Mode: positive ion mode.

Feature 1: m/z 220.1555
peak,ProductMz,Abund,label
1,97.0763,139,C5H9N2+
2,110.0715,182,C5H8N3+
3,111.0918,356,C6H11N2+
4,112.0871,284,C5H10N3+
5,136.0868,290,C7H10N3+ loss of C4H8N2
6,137.0820,563,C6H9N4+ loss of C5H9N
7,138.1023,201,C7H12N3+ loss of C4H6N2
8,161.0819,233,C8H9N4+ loss of C3H9N
9,162.1021,154,C9H12N3+ loss of C2H6N2
10,177.1133,227,
11,178.1083,469,C8H12N5+ loss of C3H6
12,179.0926,999,
13,179.1274,152,
14,220.1550,482,precursor
ID: Tentative composition C11H18N5+. (p = 0.52). Retention 614 s.

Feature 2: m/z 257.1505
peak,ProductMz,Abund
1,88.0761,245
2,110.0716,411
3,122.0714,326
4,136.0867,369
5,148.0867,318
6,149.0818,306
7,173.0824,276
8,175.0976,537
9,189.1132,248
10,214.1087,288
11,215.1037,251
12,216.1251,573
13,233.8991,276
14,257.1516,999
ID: Neutral losses: C3H6 to 215.1037. Ranked ion formulas (unconfirmed): C13H17N6+, score 0.52. Under C13H17N6+: main product ions: 216.1251 C11H14N5+, 215.1037 C10H11N6+, 214.1087 C11H12N5+, 189.1132 C10H13N4+, 175.0976 C9H11N4+, 173.0824 C9H9N4+, 149.0818 C7H9N4+, 148.0867 C8H10N3+, 136.0867 C7H10N3+, 122.0714 C6H8N3+, 110.0716 C5H8N3+. Retention 613 s.

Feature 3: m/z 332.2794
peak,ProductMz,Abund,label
1,57.0705,94,C4H9+
2,69.0704,95,C5H9+
3,83.0858,200,C6H11+
4,91.0545,112,C7H7+
5,93.0701,104,C7H9+
6,95.0858,488,C7H11+
7,107.0857,341,C8H11+
8,109.1013,312,C8H13+
9,112.0870,120,
10,121.1014,218,C9H13+
11,125.0957,99,C8H13O+
12,135.1168,999,C10H15+
13,153.1270,241,C10H17O+
14,191.1793,460,
ID: Ion C18H38NO4+, likely [M+NH4]+ of C18H34O4; structure open. (p = 0.88). Retention 616 s.
Candidates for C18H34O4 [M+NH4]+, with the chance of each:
- CC(C)CC(C)(C#CC(C)(CC(C)C)OCCO)OCCO: 0.18
- something else: 0.82

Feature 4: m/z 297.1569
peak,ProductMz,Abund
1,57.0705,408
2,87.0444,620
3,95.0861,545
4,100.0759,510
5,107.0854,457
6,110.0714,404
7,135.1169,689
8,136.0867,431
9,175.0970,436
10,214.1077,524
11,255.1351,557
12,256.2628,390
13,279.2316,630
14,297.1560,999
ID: Low-mass fragments fit 136.0867 C7H10N3+, 135.1169 C10H15+, 110.0714 C5H8N3+, 107.0854 C8H11+, 100.0759 C5H10NO+, 95.0861 C7H11+, 87.0444 C4H7O2+, 57.0705 C4H9+. Commonly read as 110.0714 (histidine immonium), though other structures fit. Retention 620 s.

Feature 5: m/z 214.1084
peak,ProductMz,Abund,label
1,81.0452,115,C4H5N2+
2,81.0703,85,C6H9+
3,88.0761,324,
4,95.0859,149,
5,122.0714,149,C6H8N3+ loss of C5H4N2
6,132.0557,181,C7H6N3+ loss of C4H6N2
7,146.0712,145,C8H8N3+ loss of C3H4N2
8,147.0665,87,C7H7N4+ loss of C4H5N
9,173.0820,504,C9H9N4+ loss of C2H3N
10,174.0770,208,C8H8N5+ loss of C3H4
11,174.0899,172,C9H10N4+•
12,187.0976,177,C10H11N4+ loss of HCN
13,188.0929,159,C9H10N5+ loss of C2H2
14,214.1084,999,precursor
ID: Tentative composition C11H12N5+. Another ion of the same compound would help confirm this. (p = 0.69). Retention 622 s.

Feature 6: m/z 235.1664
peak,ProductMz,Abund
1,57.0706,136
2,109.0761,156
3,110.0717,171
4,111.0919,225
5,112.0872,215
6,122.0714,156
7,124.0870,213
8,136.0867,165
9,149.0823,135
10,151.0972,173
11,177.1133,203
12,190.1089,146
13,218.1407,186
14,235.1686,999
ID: Neutral losses: NH3 to 218.1407, C2H7N to 190.1089. Ranked ion formulas (unconfirmed): C11H19N6+, score 0.71. Under C11H19N6+: fragments: 218.1407 C11H16N5+, 190.1089 C9H12N5+, 151.0972 C7H11N4+, 149.0823 C7H9N4+, 136.0867 C7H10N3+, 124.0870 C6H10N3+, 122.0714 C6H8N3+, 112.0872 C5H10N3+, 111.0919 C6H11N2+, 110.0717 C5H8N3+, 109.0761 C6H9N2+, 57.0706 C4H9+. Retention 612 s.

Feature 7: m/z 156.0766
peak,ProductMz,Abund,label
1,69.0453,595,C3H5N2+ loss of C3H5NO2
2,70.0657,196,C4H8N+ loss of C2H2N2O2
3,72.0813,288,C4H10N+ loss of C2N2O2
4,85.0764,139,C4H9N2+ loss of C2HNO2
5,97.0763,330,C5H9N2+ loss of CHNO2
6,98.0478,979,
7,98.0967,270,
8,110.0715,999,C5H8N3+ histidine immonium
9,111.0918,257,
10,112.0873,239,C5H10N3+ loss of CO2
11,114.0664,261,C4H8N3O+ loss of C2H2O
12,114.1027,585,
13,138.1024,226,
14,139.0740,821,C6H9N3O+•
ID: Likely histidine, NC(Cc1c[nH]cn1)C(=O)O (C6H9N3O2, [M+H]+). (p = 0.75). Retention 613 s.
Candidates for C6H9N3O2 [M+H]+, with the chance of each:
- histidine, NC(Cc1c[nH]cn1)C(=O)O: 0.75
- something else: 0.25

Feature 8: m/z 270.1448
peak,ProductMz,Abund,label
1,81.0452,152,C4H5N2+
2,95.0858,167,C7H11+
3,110.0715,179,C5H8N3+
4,122.0710,145,C6H8N3+
5,148.0867,137,C8H10N3+
6,161.0821,174,C7H13O4+
7,187.0974,304,C9H15O4+ loss of C3H5N3
8,188.0924,231,C8H14NO4+ loss of C4H6N2
9,190.1087,165,
10,228.1239,273,C11H18NO4+ loss of CH2N2
11,229.1180,279,C10H17N2O4+ loss of C2H3N
12,230.1276,148,
13,243.1349,142,C11H19N2O4+ loss of HCN
14,270.1464,999,precursor
ID: Tentative composition C12H20N3O4+. The call may need more than this one scan. (p = 0.56). Retention 616 s.

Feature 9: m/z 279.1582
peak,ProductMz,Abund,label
1,57.0706,109,C4H9+
2,59.0498,82,C3H7O+
3,59.0610,58,
4,71.0861,51,C5H11+
5,85.0765,53,
6,87.0444,65,C4H7O2+
7,95.0858,71,C7H11+
8,97.0763,46,
9,110.0715,70,
10,112.0872,45,
11,124.0873,52,
12,140.0345,57,
13,149.0232,999,C8H5O3+
14,219.0565,73,
ID: Ion C16H23O4+, likely [M+H]+ of C16H22O4; structure open. (p = 0.70). Retention 621 s.
Candidates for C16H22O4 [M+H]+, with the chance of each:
- Octyl hydrogen phthalate, CCCCCCCCOC(=O)c1ccccc1C(=O)O: 0.10
- Diisobutyl phthalate, CC(C)COC(=O)c1ccccc1C(=O)OCC(C)C: 0.08
- Dibutyl phthalate, CCCCOC(=O)c1ccccc1C(=O)OCCCC: 0.05
- something else: 0.77

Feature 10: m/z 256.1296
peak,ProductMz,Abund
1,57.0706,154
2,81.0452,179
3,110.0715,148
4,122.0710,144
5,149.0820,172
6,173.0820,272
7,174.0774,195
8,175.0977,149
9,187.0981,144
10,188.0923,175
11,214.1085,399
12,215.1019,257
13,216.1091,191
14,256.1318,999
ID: Neutral losses: C6H10O4 to 110.0715. Low-mass fragments fit 122.0710 C6H8N3+, 110.0715 C5H8N3+, 81.0452 C4H5N2+, 57.0706 C4H9+. Commonly read as 110.0715 (histidine immonium), though other structures fit. Retention 617 s.

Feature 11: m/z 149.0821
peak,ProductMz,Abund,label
1,67.0297,507,C3H3N2+ loss of C4H6N2
2,68.0501,86,C4H6N+ loss of C3H3N3
3,81.0452,69,C4H5N2+ loss of C3H4N2
4,95.0606,28,C5H7N2+ loss of C2H2N2
5,106.0403,43,C5H4N3+ loss of C2H5N
6,107.0606,141,C6H7N2+ loss of CH2N2
7,108.0567,92,C5H6N3+ loss of C2H3N
8,108.0685,357,C6H8N2+•
9,109.0768,81,C6H9N2+ loss of CN2
10,110.0840,96,
11,122.0713,302,C6H8N3+ loss of HCN
12,123.0916,33,
13,140.0817,83,
14,149.0820,999,precursor
ID: Ion C7H9N4+, likely [M+H]+ of C7H8N4; structure open. (p = 0.79). Retention 622 s.
Candidates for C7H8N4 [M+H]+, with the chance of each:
- (4,6-Dimethylpyrimidin-2-yl)cyanamide, Cc1cc(C)nc(NC#N)n1: 0.09
- (2,6-dimethylpyrimidin-4-yl)cyanamide, Cc1cc(NC#N)nc(C)n1: 0.09
- 5,7-dimethyl-[1,2,4]triazolo[1,5-a]pyrimidine, Cc1cc(C)n2ncnc2n1: 0.06
- something else: 0.76

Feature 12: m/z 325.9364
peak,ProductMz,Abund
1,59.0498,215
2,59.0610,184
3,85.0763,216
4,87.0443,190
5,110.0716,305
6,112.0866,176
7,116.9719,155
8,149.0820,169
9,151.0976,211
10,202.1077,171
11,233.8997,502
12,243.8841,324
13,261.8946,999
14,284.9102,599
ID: Reads as inorganic or metal-containing ion. A better scan would help confirm this. (p = 0.70). Retention 617 s.

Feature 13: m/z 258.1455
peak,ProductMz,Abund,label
1,56.0502,155,C3H6N+
2,109.0763,154,C6H9N2+
3,110.0714,326,C5H8N3+
4,112.0873,159,C5H10N3+
5,122.0713,203,C6H8N3+
6,134.0712,234,C7H8N3+
7,136.0867,229,C7H10N3+
8,149.0819,264,C7H9N4+
9,151.0977,151,C7H11N4+
10,175.0978,349,C9H11N4+ loss of C3H5N3
11,176.0922,191,
12,216.1250,334,C11H14N5+ loss of CH2N2
13,217.1189,306,
14,258.1472,999,precursor
ID: Tentative composition C12H16N7+. Another ion of the same compound would help confirm this. (p = 0.83). Retention 612 s.

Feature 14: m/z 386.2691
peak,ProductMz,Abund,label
1,69.9463,87,
2,95.0856,113,C7H11+
3,97.0648,105,C6H9O+
4,109.0648,101,C7H9O+
5,147.1165,82,C11H15+
6,170.1174,500,C9H16NO2+
7,173.1323,325,C13H17+
8,175.1476,112,C13H19+
9,191.1789,184,C14H23+
10,196.0964,98,C10H14NO3+
11,196.1331,280,C11H18NO2+
12,214.1071,999,
13,368.2582,612,C24H34NO2+ loss of H2O
14,386.2675,917,precursor
ID: Ion C24H36NO3+, likely [M+H]+ of C24H35NO3; structure open. (p = 0.90). Retention 615 s.

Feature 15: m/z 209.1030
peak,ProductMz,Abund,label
1,83.0608,287,C4H7N2+
2,97.0764,380,C5H9N2+
3,110.0716,353,C5H8N3+ loss of C4H5NO2
4,111.0918,324,C6H11N2+ loss of C3H2N2O2
5,112.0873,302,C5H10N3+ loss of C4H3NO2
6,122.0713,472,C6H8N3+ loss of C3H5NO2
7,124.0870,323,C6H10N3+ loss of C3H3NO2
8,138.1024,322,C7H12N3+ loss of C2HNO2
9,150.1024,455,C8H12N3+ loss of CHNO2
10,163.0977,999,C8H11N4+ loss of CH2O2
11,164.0816,445,C8H10N3O+ loss of CH3NO
12,166.1080,379,
13,167.0925,255,C7H11N4O+ loss of C2H2O
14,209.1035,276,precursor
ID: Tentative composition C9H13N4O2+. (p = 0.78). Retention 615 s.

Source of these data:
Instrument: Q Exactive
This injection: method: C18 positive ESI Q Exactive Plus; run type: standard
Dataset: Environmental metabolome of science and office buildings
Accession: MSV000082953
